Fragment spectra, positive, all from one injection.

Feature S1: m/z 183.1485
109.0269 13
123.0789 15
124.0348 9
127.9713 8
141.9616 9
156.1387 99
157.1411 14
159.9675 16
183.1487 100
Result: Ion C10H19N2O+, likely [M+H]+ of C10H18N2O; structure open. This scan alone may not settle the call. (p = 0.91). RT 203 s.
Assigned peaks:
- 156.1387 = C9H18NO+
- 183.1487 = precursor

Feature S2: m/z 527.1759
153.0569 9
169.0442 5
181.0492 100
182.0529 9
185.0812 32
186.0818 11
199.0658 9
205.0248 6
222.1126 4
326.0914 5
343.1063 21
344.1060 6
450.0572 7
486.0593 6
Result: Ion C24H31O13+, likely [M+H]+ of C24H30O13; structure open. This scan alone may not settle the call. (p = 0.76). RT 207 s.
Structure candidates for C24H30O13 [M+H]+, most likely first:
- COc1cc(C(=O)OCC2OC(Oc3cc(OC)c(OC)c(OC)c3)C(O)C(O)C2O)cc(OC)c1O, p=0.17
- not listed, p=0.83
Assigned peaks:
- 181.0492 = C9H9O4+
- 185.0812 = C9H13O4+

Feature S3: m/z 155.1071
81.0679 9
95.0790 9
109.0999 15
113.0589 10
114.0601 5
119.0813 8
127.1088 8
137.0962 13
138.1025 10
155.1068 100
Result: Ion C9H15O2+, likely [M+H]+ of C9H14O2; structure open. RT 221 s.

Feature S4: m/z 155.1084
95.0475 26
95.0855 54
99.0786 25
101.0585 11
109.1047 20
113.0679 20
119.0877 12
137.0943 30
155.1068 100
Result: Neutral losses: 2 H2O to 119.0877. Fragments with one fitting formula: 95.0855 C7H11+. RT 222 s.

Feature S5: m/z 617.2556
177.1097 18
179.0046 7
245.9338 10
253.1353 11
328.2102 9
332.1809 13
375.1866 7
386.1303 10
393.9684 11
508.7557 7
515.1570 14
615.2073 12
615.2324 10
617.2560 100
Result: Ion formula probably C30H42NaO12+. This scan alone may not settle the call. RT 226 s.

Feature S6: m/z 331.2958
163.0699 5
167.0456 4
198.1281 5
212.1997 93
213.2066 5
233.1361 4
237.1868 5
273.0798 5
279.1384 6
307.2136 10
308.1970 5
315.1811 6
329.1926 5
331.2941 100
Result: Ranked ion formulas (unconfirmed): C18H39N2O3+, score 0.11. RT 240 s.

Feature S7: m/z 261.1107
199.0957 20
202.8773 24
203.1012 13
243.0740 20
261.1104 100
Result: Ion formula probably C13H18NaO4+. This scan alone may not settle the call. RT 247 s.

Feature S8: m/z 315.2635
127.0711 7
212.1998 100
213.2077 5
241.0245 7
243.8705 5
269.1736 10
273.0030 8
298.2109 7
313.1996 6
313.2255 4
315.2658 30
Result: Ion formula probably C17H35N2O3+. (p = 0.57). RT 248 s.
Structure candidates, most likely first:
- 2-[3-(decanoylamino)propyl-dimethylazaniumyl]acetate, CCCCCCCCCC(=O)NCCC[N+](C)(C)CC(=O)[O-] as [M+H]+, p=0.11
- carboxymethyl-[3-(decanoylamino)propyl]-dimethylazanium, CCCCCCCCCC(=O)NCCC[N+](C)(C)CC(=O)O as [M]+, p=0.03
- not listed, p=0.86
Assigned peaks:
- 212.1998 = C13H26NO+
- 315.2658 = precursor

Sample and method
Organism: Homo sapiens
Instrument: maXis
Preparation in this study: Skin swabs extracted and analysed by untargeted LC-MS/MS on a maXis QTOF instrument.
Material: skin swab
Clinical group: psoriasis
Title: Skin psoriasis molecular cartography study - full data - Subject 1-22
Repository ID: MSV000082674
